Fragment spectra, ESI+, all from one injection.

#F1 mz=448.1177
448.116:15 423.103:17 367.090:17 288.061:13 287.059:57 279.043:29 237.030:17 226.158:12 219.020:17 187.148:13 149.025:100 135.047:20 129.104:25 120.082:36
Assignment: Fragments with one fitting formula: 129.104 C6H13N2O+. Formula candidates: C20H22N3O7S+ (92% of fragment height). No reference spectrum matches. It comes off at 4.1 min.

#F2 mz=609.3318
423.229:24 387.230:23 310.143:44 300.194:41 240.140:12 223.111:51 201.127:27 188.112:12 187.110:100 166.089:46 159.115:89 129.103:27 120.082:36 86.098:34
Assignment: Fragments with one fitting formula: 120.082 C8H10N+. No confident formula. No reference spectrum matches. It comes off at 4.1 min.

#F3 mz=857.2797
372.121:22 371.117:93 354.110:22 353.106:100 341.106:14 335.095:43[C13H19O10+] 323.096:23[C12H19O10+] 231.068:49[C13H11O4+] 203.073:65 187.078:20 163.062:13[C6H11O5+] 149.025:48[C8H5O3+] 145.051:26[C6H9O4+] 135.046:21[C8H7O2+]
Assignment: [M+H]+ of C38H48O22; a weak lead is O=C(c1ccc2c(c1)OCO2)C1COC(c2ccc3c(c2)OCO3)C1COC1OC(CO)C(OC2OC(CO)C(OC3OC(CO)C(O)C(O)C3O)C(O)C2O)C(O)C1O or something close to it. It comes off at 4.1 min.

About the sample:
Source given for the study: food metagenome
Acquired on: maXis
Study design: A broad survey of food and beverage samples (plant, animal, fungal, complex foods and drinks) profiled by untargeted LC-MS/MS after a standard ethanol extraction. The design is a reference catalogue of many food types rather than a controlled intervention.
Food category: food_source_plant
Setting: solid material, frozen
Material: Hummus
Method: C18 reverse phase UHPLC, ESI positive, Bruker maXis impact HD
Extract: ethanol-water (19:1)
Data set: GFOP - Food - Beverage - Data set 1
Repository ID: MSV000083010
